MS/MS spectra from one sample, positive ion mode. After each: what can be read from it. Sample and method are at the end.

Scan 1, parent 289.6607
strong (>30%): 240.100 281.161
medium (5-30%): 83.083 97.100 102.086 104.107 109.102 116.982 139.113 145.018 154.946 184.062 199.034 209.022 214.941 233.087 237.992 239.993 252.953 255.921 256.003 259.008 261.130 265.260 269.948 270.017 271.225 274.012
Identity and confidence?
Not annotated. Retention 447 s.

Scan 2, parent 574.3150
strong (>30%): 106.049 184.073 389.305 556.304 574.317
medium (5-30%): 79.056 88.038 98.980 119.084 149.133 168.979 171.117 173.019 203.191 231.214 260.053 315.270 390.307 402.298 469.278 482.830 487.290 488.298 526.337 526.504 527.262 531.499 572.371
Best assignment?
Probably LPS 22:4, C28H48NO9P, as [M+H]+. Confidence 0.89. Retention 451 s.
Peaks:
  574.317 = C28H49NO9P+ precursor
  556.304 = C28H47NO8P+ (loss of H2O)
  389.305 = C25H41O3+ (loss of C3H8NO6P)
  315.270 = C22H35O+
  260.053 = C6H15NO8P+
  184.073 = C5H15NO4P+
  171.117 = C13H15+
  149.133 = C11H17+
  106.049 = C3H8NO3+

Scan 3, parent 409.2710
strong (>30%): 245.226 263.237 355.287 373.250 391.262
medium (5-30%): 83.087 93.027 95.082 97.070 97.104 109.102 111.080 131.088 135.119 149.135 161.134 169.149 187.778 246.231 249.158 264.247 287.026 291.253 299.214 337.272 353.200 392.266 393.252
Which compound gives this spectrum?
Precursor loses 2 H2O to 373.250. Low-mass fragments fit 109.102 C8H13+. Retention 460 s.

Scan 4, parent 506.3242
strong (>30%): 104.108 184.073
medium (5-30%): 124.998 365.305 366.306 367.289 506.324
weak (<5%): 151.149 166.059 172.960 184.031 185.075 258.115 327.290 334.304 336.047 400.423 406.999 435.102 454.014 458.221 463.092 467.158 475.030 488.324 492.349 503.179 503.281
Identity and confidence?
The ion is C25H49NO7P+. Class: Glycerophospholipids. A better scan would help confirm this. Confidence 0.97. Retention 461 s.
Peaks:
  506.324 = C25H49NO7P+ precursor
  365.305 = C23H41O3+ (loss of C2H8NO4P)
  184.073 = C5H15NO4P+
  104.108 = C5H14NO+

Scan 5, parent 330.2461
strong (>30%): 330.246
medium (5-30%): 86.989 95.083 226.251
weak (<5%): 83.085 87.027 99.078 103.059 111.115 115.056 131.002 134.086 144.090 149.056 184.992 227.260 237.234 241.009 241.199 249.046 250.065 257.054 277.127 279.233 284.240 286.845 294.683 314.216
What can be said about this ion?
Best ion formula, uncertain: C18H36NO2S+. A better scan would help confirm this. Retention 463 s.

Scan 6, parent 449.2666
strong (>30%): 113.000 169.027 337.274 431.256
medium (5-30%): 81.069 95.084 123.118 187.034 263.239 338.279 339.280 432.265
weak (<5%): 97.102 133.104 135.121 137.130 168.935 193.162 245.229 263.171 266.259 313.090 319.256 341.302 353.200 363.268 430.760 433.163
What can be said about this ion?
Tentatively CCCCCC=CCC=CCCCCCCCC(=O)OCC(O)COP(=O)(O)OC or a related isomer (C22H41O7P, [M+H]+). Confidence 0.52. Retention 468 s.
Ranked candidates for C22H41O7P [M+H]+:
  CCCCCC=CCC=CCCCCCCCC(=O)OCC(O)COP(=O)(O)OC, p=0.34
  CCCCCC=CCC=CCCCCCCCC(=O)OC(CO)COP(=O)(O)OC (in silico), p=0.04
  not listed, p=0.62
Peaks:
  431.256 = C22H40O6P+ (loss of H2O)
  337.274 = C21H37O3+ (loss of CH5O4P)
  263.239 = C18H31O+ (loss of C4H11O6P)
  169.027 = C4H10O5P+
  123.118 = C9H15+
  113.000 = CH6O4P+
  81.069 = C6H9+

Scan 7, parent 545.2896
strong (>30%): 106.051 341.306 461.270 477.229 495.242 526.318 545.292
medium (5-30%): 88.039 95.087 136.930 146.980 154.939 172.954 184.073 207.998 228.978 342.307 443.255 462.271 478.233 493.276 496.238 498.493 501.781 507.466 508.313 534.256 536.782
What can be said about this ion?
Low-mass fragments fit 106.051 C3H8NO3+, 88.039 C3H6NO2+. Retention 480 s.

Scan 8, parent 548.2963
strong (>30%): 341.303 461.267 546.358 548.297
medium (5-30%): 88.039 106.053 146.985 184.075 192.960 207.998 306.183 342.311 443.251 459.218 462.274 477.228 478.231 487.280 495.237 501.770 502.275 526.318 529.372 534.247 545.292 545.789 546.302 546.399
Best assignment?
The ion is C24H48NNaO9P+. Retention 480 s.

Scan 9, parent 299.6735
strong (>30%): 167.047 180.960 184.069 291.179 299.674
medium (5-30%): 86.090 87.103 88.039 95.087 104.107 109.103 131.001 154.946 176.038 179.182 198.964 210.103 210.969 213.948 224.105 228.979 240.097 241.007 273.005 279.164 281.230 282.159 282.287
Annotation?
Low-mass fragments fit 88.039 C3H6NO2+. Retention 488 s.

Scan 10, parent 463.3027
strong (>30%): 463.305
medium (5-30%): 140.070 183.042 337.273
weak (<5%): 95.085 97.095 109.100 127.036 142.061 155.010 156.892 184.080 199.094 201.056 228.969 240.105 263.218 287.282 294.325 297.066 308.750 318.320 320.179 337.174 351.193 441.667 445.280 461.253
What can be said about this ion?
Low-mass fragments fit 142.061 C5H8N3O2+, 95.085 C7H11+. Retention 488 s.

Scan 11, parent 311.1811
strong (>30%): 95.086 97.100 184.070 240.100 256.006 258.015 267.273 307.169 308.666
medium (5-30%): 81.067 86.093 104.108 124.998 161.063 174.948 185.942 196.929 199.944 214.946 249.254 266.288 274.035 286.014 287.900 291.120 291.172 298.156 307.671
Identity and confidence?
Low-mass fragments fit 104.108 C5H14NO+, 95.086 C7H11+. Often a marker: 104.108 (choline); isomers are possible. Retention 489 s.

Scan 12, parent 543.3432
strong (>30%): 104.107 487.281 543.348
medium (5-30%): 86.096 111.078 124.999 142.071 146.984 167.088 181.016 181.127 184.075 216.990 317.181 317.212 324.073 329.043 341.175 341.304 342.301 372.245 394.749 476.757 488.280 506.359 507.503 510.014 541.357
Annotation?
Precursor loses C4H8 to 487.281. Low-mass fragments fit 104.107 C5H14NO+, 86.096 C5H12N+. Often a marker: 104.107 (choline); isomers are possible. Retention 492 s.

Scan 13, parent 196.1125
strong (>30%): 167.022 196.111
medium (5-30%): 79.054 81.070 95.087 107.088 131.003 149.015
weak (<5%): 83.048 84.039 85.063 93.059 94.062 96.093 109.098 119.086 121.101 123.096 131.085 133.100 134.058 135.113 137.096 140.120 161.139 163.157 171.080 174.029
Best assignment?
Low-mass fragments fit 135.113 C5H15N2O2+. Retention 492 s.

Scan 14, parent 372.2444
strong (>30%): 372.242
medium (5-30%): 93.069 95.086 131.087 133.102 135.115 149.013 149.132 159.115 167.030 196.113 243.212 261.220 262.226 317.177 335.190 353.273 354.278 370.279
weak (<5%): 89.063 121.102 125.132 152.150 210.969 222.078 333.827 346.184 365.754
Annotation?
Low-mass fragments fit 149.132 C11H17+, 133.102 C10H13+, 125.132 C9H17+, 95.086 C7H11+. Retention 494 s.

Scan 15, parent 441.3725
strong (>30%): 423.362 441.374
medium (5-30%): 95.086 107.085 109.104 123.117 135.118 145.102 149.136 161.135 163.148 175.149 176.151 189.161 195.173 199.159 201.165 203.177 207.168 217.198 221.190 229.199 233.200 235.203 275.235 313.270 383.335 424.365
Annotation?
The ion is C30H49O2+. Retention 495 s.

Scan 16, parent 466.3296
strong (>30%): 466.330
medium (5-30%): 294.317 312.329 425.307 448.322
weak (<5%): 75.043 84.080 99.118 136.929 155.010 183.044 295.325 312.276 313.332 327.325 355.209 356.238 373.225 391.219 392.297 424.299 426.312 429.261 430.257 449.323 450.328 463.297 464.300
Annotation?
Probably LPE O-18:1, C23H48NO6P, as [M+H]+. Retention 498 s.

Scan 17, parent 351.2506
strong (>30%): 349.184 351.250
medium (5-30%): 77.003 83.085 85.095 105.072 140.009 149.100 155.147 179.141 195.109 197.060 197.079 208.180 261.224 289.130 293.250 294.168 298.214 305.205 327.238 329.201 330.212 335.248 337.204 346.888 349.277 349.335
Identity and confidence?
The ion is C19H36NaO4+. This ion alone may not settle the call. Retention 500 s.

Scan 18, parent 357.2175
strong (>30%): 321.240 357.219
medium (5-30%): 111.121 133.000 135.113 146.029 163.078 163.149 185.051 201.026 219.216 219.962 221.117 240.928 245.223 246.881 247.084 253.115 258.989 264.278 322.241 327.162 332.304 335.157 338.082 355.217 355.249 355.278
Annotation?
Precursor loses HCl to 321.240. Low-mass fragments fit 163.149 C12H19+. Retention 500 s.

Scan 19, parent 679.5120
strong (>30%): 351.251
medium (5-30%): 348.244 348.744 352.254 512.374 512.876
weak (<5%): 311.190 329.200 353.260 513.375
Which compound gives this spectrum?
Probably MG 16:1, C19H36O4, as [2M+Na]+. This ion alone may not settle the call. Confidence 0.73. Retention 509 s.
Peaks:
  351.251 = C19H36NaO4+

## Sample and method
Sample origin: Mus musculus
Acquired on: Bruker impact HD (Q-TOF)
Time: embryonic day 17.5
Material: maternal small intestine
Study: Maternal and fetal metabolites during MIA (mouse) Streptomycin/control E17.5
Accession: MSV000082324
